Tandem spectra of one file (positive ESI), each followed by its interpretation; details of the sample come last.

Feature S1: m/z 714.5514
- abundant, 20-100%: 262.2531 [C18H32N+]	516.4780 [C34H62NO2+ loss of C6H14O7]
- less abundant, 5-20%: 233.2280	245.2248	250.2520 [C17H32N+]	263.2567	272.2617	280.2633 [C18H34NO+]	504.4766 [C33H62NO2+]	517.4822	534.4902	535.4927	696.5413 [C40H74NO8+ loss of H2O]
- low abundance, 0-5%: 281.2665	518.4987	577.5166 [C37H69O4+ loss of C3H7NO5]
Result: Tentatively the lipid HexCer 34:2;O3 (C40H75NO9, [M+H]+). (p = 0.53). It comes off at 596 s.

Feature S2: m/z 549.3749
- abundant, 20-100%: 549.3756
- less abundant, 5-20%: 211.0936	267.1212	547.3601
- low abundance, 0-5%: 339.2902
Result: Composition C30H54NaO7+; not identified further. Another ion of the same compound would help confirm this. It comes off at 550 s.

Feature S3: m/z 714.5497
- abundant, 20-100%: 262.2535 [C18H32N+]	516.4755 [C34H62NO2+ loss of C6H14O7]
- less abundant, 5-20%: 250.2534 [C17H32N+]	263.2572	280.2623 [C18H34NO+]	504.4791	517.4774	518.4923 [C34H64NO2+ loss of C6H12O7]	534.4891 [C34H64NO3+ loss of C6H12O6]	535.4889 [C38H63O+ loss of C2H13NO8]	575.5013 [C37H67O4+ loss of C3H9NO5]	577.5172 [C37H69O4+ loss of C3H7NO5]	696.5422 [C40H74NO8+ loss of H2O]
- low abundance, 0-5%: 245.2261 [C18H29+]
Result: Tentatively the lipid HexCer 34:2;O3 (C40H75NO9, [M+H]+). (p = 0.52). It comes off at 594 s.

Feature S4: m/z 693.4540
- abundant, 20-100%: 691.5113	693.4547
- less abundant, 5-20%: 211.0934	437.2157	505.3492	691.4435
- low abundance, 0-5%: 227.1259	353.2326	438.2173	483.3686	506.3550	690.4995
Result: Composition C37H66NaO10+; not identified further. This scan alone may not settle the call. It comes off at 571 s.

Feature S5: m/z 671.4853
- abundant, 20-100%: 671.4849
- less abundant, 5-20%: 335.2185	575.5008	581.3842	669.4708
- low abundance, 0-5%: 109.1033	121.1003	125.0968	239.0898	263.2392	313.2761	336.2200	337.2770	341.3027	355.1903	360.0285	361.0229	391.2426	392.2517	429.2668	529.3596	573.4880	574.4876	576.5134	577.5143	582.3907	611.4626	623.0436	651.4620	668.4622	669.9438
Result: Best ion formula, uncertain: C39H68NaO7+. This scan alone may not settle the call. It comes off at 602 s.

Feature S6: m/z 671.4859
- abundant, 20-100%: 575.5044 [C37H67O4+ loss of C2HNaO3]	669.4668	671.4823 [C39H68NaO7+ (precursor)]
- less abundant, 5-20%: 95.0852 [C7H11+]	109.1033	171.0986 [C7H16NaO3+]	189.1117 [C9H17O4+]	227.1258 [C10H20NaO4+]	335.2216 [C20H31O4+]	399.2389 [C21H35O7+]	467.3715	483.3691 [C28H51O6+ loss of C11H17NaO]	576.5112 [C37H68O4+•]	637.4711	668.4543	669.9319
- low abundance, 0-5%: 263.2346 [C16H32NaO+]	277.2171	313.2691	334.2039	337.2698 [C19H38NaO3+]	353.2703	375.2549	381.2264 [C21H33O6+]	393.2711
Result: Best ion formula, uncertain: C39H68NaO7+. (p = 0.56). It comes off at 598 s.
Possible structures for C39H68O7 [M+Na]+ (probability): Uvaricin, CCCCCCCCCCC(OC(C)=O)C1CCC(C2CCC(C(O)CCCCCCCCCCCCC3=CC(C)OC3=O)O2)O1: 32%; none of these: 68%

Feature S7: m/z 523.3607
- abundant, 20-100%: 523.3604 [C28H52NaO7+ (precursor)]
- less abundant, 5-20%: 209.0783 [C9H14NaO4+]	211.0933 [C9H16NaO4+]	267.1214	313.2739 [C19H37O3+]	521.3432
- low abundance, 0-5%: 309.2844	314.2751
Result: Best ion formula, uncertain: C28H52NaO7+. It comes off at 543 s.

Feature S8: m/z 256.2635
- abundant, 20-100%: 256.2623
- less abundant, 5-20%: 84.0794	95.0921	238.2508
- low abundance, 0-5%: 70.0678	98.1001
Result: Best ion formula, uncertain: C16H34NO+. It comes off at 550 s.

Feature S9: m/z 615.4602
- abundant, 20-100%: 335.2195 [C18H32NaO4+]	613.4409	615.4612 [C36H64NaO6+ (precursor)]
- less abundant, 5-20%: 317.2099 [C20H29O3+]	319.2235 [C18H32NaO3+]	336.2219
- low abundance, 0-5%: 177.1629 [C13H21+]	320.2205	521.4349 [C36H57O2+ loss of H7NaO4]	612.4362
Result: Best ion formula, uncertain: C36H64NaO6+. (p = 0.56). It comes off at 563 s.

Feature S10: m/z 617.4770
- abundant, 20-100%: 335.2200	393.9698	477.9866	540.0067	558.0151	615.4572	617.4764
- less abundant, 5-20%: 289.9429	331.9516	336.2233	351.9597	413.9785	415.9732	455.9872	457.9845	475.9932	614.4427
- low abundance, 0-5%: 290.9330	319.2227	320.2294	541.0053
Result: Best ion formula, uncertain: C36H66NaO6+. This scan alone may not settle the call. Some main peaks are unassigned, so the spectrum may be mixed. It comes off at 591 s.

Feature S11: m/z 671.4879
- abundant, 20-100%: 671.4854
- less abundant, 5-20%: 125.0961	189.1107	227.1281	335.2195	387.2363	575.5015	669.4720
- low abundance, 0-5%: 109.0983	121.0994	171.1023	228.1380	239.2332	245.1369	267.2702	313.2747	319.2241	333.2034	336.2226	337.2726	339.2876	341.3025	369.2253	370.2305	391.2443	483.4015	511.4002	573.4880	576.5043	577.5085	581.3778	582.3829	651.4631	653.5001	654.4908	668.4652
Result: Best ion formula, uncertain: C41H67O7+. It comes off at 604 s.

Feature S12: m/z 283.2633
- abundant, 20-100%: 71.0866	79.0553	81.0701 [C6H9+]	83.0863 [C6H11+]	88.0763	93.0689 [C7H9+ loss of C11H26O2]	95.0852 [C7H11+ loss of C11H24O2]	97.1003 [C7H13+ loss of C11H22O2]	107.0857 [C8H11+ loss of C10H24O2]	109.1007 [C8H13+ loss of C10H22O2]	111.0798 [C7H11O+ loss of C11H24O]	111.1174 [C8H15+ loss of C10H20O2]	116.1077	121.1010 [C9H13+ loss of C9H22O2]	135.1126	144.1357	149.1319 [C11H17+ loss of C7H18O2]	153.1288	163.1481	177.1624
Result: Ion C18H35O2+, likely [M+H]+ of C18H34O2; structure open. (p = 0.82). It comes off at 540 s.

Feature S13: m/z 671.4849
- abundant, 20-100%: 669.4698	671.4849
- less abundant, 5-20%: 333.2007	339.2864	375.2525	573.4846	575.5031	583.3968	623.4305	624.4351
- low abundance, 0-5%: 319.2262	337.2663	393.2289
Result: Best ion formula, uncertain: C39H68NaO7+. This scan alone may not settle the call. It comes off at 607 s.

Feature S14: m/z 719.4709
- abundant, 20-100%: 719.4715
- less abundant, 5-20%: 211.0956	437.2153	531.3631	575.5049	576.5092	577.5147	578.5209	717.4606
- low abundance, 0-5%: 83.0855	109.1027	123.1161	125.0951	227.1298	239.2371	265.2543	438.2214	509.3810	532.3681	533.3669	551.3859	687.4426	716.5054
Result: Mass differences fit CH4O to 687.4426. Low-mass fragments fit 83.0855 C6H11+. No formula scored well. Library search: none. It comes off at 576 s.

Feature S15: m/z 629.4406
- abundant, 20-100%: 317.2112 [C20H29O3+]	335.2180 [C18H32NaO4+]	627.4233	629.4400 [C36H62NaO7+ (precursor)]
- less abundant, 5-20%: 195.0984 [C9H16NaO3+]	318.2111	319.2236 [C18H32NaO3+]	320.2299	333.2014	336.2230	349.1985 [C18H30NaO5+]
- low abundance, 0-5%: 179.1049 [C9H16NaO2+]	235.1324 [C14H19O3+]	261.0398	275.1998 [C18H27O2+]	283.2662	331.1862	331.2190	347.1809	351.2189	611.4260 [C36H60NaO6+ loss of H2O]	612.4357	626.4041	627.3317
Result: Ion C36H62NaO7+, likely [M+Na]+ of C36H62O7; structure open. (p = 0.73). It comes off at 533 s.

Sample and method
Source given for the study: food metagenome
Acquired on: maXis
Sample: setting: solid material, frozen; food category: food_source_complex; extract: ethanol-water (19:1); method: C18 reverse phase UHPLC, ESI positive, Bruker maXis impact HD; material: Grain_mixtures_zoo_foods_soy_base
Dataset: GFOP - Food - Beverage - Data set 1
Accession: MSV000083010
